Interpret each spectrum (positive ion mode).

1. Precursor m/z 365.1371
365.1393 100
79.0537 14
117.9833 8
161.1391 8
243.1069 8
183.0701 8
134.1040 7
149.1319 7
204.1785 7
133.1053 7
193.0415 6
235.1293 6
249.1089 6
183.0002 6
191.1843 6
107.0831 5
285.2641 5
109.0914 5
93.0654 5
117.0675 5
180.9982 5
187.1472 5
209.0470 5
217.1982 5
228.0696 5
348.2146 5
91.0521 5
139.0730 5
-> Possibly a dimer of the ion at 183.0701. It comes off at 533 s.

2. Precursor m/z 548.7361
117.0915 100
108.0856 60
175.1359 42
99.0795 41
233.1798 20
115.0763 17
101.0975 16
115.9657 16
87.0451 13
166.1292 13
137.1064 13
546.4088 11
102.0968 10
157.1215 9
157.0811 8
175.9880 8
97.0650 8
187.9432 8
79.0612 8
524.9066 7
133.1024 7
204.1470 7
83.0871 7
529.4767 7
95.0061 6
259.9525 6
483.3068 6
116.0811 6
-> By mass alone: 117.0915 C6H13O2+, 97.0650 C6H9O+. It comes off at 534 s.

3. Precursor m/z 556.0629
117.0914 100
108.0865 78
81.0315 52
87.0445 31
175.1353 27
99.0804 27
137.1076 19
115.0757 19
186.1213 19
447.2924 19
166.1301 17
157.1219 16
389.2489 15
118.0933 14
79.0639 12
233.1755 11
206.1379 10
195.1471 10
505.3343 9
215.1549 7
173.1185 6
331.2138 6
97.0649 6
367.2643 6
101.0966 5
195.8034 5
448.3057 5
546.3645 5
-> By mass alone: 137.1076 C8H13N2+, 117.0914 C6H13O2+, 115.0757 C6H11O2+, 101.0966 C6H13O+, 99.0804 C6H11O+, 97.0649 C6H9O+, 87.0445 C4H7O2+. It comes off at 535 s.

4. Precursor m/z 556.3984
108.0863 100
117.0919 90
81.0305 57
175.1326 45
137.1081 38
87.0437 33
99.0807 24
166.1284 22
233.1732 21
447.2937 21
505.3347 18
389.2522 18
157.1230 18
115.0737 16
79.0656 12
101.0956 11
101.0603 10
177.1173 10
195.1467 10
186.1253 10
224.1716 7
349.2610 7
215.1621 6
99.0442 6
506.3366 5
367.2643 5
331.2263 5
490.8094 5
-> By mass alone: 157.1230 C9H17O2+, 137.1081 C8H13N2+, 101.0603 C5H9O2+, 99.0807 C6H11O+, 99.0442 C5H7O2+, 87.0437 C4H7O2+. It comes off at 536 s.

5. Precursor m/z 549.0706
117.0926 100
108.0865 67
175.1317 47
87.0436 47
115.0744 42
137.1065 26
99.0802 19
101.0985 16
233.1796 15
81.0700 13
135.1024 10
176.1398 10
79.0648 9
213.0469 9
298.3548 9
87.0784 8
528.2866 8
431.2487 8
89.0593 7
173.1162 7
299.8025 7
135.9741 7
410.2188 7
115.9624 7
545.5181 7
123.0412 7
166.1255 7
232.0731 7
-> By mass alone: 135.1024 C6H15O3+, 99.0802 C6H11O+, 89.0593 C4H9O2+, 81.0700 C6H9+. It comes off at 536 s.

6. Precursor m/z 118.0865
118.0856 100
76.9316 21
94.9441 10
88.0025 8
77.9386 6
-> Tentative composition C5H12NO2+. It comes off at 538 s.

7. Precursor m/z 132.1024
86.0963 100 C5H12N+ loss of CH2O2
132.1022 18 C6H14NO2+ (precursor)
98.0097 12
121.9652 11
87.0962 11
97.0095 9
88.9998 6
99.0059 6
115.9613 6
96.0125 5
104.0980 5
90.0538 4
86.0671 3
97.9519 3
79.9958 3
93.0031 3
88.0041 3
124.9634 2
118.9666 2
126.9602 2
-> C6H14NO2+; most likely C6H13NO2 as [M+H]+. No structure assigned. A better scan would help confirm this. It comes off at 538 s.
Possible structures for C6H13NO2 [M+H]+ (probability): Leucine, CC(C)CC(N)C(=O)O, p=47% | Isoleucine, CCC(C)C(N)C(=O)O, p=6% | none of these, p=47%

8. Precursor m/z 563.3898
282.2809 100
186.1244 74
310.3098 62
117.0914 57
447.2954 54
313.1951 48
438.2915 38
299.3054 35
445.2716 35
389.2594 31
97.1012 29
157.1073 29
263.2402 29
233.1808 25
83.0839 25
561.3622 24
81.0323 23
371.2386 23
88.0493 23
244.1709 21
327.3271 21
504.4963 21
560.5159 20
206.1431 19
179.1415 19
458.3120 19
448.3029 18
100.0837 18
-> By mass alone: 117.0914 C6H13O2+, 97.1012 C7H13+. It comes off at 539 s.

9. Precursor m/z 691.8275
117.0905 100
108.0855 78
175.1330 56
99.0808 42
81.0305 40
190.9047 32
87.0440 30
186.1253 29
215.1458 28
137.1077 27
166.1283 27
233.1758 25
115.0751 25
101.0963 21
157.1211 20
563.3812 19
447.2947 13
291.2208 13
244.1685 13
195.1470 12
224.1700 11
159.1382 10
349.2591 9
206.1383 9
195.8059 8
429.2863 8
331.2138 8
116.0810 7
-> By mass alone: 159.1382 C9H19O2+, 137.1077 C8H13N2+, 101.0963 C6H13O+, 99.0808 C6H11O+, 87.0440 C4H7O2+. It comes off at 542 s.

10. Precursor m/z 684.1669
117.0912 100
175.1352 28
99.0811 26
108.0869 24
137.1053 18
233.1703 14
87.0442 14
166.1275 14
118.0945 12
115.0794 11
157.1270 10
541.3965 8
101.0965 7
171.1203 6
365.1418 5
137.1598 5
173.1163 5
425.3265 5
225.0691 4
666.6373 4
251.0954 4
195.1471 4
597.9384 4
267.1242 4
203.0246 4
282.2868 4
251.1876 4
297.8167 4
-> By mass alone: 117.0912 C6H13O2+, 101.0965 C6H13O+, 99.0811 C6H11O+, 87.0442 C4H7O2+. It comes off at 543 s.

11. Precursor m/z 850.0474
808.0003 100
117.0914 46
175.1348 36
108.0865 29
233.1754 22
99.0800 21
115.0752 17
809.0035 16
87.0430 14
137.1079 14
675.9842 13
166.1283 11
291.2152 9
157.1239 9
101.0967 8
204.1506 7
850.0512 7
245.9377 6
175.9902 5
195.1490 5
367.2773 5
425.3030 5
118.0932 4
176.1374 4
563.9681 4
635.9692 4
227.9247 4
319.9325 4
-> Losses from the precursor: C3H6 to 808.0003. By mass alone: 137.1079 C8H13N2+, 117.0914 C6H13O2+, 115.0752 C6H11O2+, 101.0967 C6H13O+. It comes off at 545 s.

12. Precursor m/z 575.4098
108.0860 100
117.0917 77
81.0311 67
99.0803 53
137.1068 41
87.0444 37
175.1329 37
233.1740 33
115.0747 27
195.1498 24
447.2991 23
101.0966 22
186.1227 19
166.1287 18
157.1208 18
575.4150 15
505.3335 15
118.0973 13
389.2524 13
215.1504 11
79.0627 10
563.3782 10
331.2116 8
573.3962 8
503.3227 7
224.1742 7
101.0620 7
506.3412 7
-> By mass alone: 117.0917 C6H13O2+, 101.0966 C6H13O+, 99.0803 C6H11O+, 87.0444 C4H7O2+. It comes off at 548 s.

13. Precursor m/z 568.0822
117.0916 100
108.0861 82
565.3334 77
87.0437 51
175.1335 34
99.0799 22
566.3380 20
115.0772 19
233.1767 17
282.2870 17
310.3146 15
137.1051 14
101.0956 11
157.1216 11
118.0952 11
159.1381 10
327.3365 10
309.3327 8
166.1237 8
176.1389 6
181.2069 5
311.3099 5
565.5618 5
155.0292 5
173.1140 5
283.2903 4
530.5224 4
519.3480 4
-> By mass alone: 159.1381 C9H19O2+, 117.0916 C6H13O2+, 87.0437 C4H7O2+. It comes off at 550 s.

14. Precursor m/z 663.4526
607.3940 100 C38H56O4P+ loss of C4H8
663.4531 95 C42H64O4P+ (precursor)
439.2046 81 C26H32O4P+
327.0793 81 C18H16O4P+
383.1453 75
495.2673 66 C30H40O4P+
440.2083 53
551.3322 42
608.3920 35
552.3338 25
251.0498 22
328.0829 18
384.1456 16
147.1165 15 C11H15+
609.3963 11
91.0523 11
553.3431 10
307.1015 9
496.2742 8
267.0100 7
239.0949 7
497.2605 7
187.0297 7
120.0935 6
117.0899 6
452.8728 6
108.0854 6
241.1002 5 C12H18O3P+
-> [M+H]+ of C42H63O4P, probably Tris(2,4-di-tert-butylphenyl)phosphate, CC(C)(C)c1ccc(OP(=O)(Oc2ccc(C(C)(C)C)cc2C(C)(C)C)Oc2ccc(C(C)(C)C)cc2C(C)(C)C)c(C(C)(C)C)c1. It comes off at 551 s.
Possible structures for C42H63O4P [M+H]+ (probability): Tris(2,4-di-tert-butylphenyl)phosphate, CC(C)(C)c1ccc(OP(=O)(Oc2ccc(C(C)(C)C)cc2C(C)(C)C)Oc2ccc(C(C)(C)C)cc2C(C)(C)C)c(C(C)(C)C)c1, p=81% | none of these, p=19%

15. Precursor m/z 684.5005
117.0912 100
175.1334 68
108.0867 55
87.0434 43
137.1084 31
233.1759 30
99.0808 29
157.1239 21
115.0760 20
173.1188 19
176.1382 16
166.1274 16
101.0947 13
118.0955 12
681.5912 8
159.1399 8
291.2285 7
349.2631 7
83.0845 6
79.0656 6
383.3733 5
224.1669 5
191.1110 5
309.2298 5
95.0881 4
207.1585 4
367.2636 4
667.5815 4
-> By mass alone: 117.0912 C6H13O2+, 115.0760 C6H11O2+, 99.0808 C6H11O+. It comes off at 551 s.

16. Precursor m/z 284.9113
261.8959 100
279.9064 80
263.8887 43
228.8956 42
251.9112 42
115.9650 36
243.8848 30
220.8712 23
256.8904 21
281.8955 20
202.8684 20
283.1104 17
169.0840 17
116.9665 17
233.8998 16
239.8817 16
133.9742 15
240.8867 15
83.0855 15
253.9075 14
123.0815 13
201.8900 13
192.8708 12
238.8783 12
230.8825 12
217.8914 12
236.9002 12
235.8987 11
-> Reads as inorganic or metal-containing ion. It comes off at 553 s.

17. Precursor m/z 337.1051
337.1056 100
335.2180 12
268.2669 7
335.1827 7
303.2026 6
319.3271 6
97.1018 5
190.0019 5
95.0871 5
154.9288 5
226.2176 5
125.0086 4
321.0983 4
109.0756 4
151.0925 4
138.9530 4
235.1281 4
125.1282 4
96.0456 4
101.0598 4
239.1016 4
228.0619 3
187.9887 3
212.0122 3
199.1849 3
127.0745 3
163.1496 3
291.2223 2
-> Tentative composition C18H18NaO5+. A better scan would help confirm this. It comes off at 553 s.

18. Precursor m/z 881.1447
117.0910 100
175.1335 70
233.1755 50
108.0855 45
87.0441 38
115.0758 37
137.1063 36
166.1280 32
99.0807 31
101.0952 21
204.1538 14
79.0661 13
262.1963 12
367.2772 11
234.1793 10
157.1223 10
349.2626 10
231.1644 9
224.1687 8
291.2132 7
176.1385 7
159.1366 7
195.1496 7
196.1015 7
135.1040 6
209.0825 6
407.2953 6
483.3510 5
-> By mass alone: 157.1223 C9H17O2+, 117.0910 C6H13O2+, 115.0758 C6H11O2+, 99.0807 C6H11O+, 87.0441 C4H7O2+. It comes off at 558 s.

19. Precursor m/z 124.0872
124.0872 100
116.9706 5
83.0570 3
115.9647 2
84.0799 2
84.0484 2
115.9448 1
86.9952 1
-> The ion is C6H10N3+. A better scan would help confirm this. It comes off at 558 s.

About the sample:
Source: Homo sapiens
Acquired on: maXis
Study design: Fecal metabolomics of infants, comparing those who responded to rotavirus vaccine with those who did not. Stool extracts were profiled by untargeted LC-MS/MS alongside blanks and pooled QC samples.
Extract: 90% ethanol
Material: stool
Treatment: antibiotic use: <6 months
Cesarean delivery: Yes
Clinical group: rotavirus vaccine responder
Project: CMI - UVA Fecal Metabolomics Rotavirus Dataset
